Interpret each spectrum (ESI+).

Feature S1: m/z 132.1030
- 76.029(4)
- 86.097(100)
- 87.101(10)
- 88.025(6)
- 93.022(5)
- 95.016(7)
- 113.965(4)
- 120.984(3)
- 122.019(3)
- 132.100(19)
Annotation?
C6H14NO2+; most likely C6H13NO2 as [M+H]+. No structure assigned. Likely class: Carboxylic acids and derivatives. This scan alone may not settle the call. Elutes at 70 s.
Ranked candidates for C6H13NO2 [M+H]+: Leucine, CC(C)CC(N)C(=O)O (0.10); Isoleucine, CCC(C)C(N)C(=O)O (0.03); not listed (0.87)
Annotated peaks: 86.097: C5H12N+ (loss of CH2O2)

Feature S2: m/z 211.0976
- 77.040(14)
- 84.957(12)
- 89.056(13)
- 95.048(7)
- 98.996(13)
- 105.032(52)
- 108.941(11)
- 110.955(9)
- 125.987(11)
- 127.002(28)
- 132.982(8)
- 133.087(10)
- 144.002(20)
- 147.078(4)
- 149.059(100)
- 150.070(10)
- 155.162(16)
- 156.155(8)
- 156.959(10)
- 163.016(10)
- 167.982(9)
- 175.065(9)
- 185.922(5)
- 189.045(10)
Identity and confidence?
The ion is C11H15O4+. This scan alone may not settle the call. Elutes at 78 s.

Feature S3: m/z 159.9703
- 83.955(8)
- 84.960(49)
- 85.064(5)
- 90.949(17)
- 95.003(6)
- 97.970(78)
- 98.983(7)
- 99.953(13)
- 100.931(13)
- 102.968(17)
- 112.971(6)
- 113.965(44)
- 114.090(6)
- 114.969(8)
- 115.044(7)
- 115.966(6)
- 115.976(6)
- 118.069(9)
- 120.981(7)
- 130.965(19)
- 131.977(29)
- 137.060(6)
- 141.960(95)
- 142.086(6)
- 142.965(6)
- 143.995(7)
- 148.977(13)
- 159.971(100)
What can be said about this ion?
Reads as inorganic or metal-containing ion. Elutes at 69 s.

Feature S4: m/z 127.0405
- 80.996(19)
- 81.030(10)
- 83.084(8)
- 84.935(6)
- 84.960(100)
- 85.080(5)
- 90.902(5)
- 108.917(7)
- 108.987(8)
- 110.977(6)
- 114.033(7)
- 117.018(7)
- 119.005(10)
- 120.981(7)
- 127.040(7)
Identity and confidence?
Reads as inorganic or metal-containing ion. This scan alone may not settle the call. Elutes at 86 s.

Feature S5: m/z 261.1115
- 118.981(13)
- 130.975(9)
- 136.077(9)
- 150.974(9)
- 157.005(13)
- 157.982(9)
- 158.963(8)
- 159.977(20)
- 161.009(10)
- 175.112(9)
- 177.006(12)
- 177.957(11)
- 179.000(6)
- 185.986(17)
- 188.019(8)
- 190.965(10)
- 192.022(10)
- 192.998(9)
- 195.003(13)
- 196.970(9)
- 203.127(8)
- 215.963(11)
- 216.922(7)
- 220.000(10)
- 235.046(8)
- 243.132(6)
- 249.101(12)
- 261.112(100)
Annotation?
Ion formula probably C13H18NaO4+. This ion alone may not settle the call. Elutes at 84 s.

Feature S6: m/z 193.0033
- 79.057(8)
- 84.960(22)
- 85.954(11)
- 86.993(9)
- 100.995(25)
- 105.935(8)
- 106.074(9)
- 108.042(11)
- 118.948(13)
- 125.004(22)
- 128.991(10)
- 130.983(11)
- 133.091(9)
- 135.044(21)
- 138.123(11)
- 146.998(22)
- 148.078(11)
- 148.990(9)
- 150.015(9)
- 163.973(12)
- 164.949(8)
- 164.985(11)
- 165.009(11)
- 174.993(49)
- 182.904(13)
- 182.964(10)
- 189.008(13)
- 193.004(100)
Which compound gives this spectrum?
Ion formula probably C8H7ClNaO2+. Elutes at 81 s.

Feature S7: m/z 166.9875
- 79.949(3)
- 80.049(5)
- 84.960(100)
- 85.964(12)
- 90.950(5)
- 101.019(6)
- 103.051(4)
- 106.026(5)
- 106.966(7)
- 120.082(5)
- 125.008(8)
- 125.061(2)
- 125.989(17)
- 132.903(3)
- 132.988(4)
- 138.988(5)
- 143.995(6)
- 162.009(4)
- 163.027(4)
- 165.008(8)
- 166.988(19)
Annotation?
Reads as inorganic or metal-containing ion. This scan alone may not settle the call. Elutes at 89 s.

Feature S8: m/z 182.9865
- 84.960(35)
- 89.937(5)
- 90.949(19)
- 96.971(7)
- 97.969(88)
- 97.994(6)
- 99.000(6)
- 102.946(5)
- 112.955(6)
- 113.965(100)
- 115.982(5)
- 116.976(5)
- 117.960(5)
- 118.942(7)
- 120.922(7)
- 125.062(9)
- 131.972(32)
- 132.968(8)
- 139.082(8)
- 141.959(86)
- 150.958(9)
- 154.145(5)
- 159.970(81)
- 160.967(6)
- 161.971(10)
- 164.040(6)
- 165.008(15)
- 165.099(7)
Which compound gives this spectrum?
Reads as inorganic or metal-containing ion. Elutes at 65 s.

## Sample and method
Mass spectrometer: maXis
This injection: run type: blank
Study: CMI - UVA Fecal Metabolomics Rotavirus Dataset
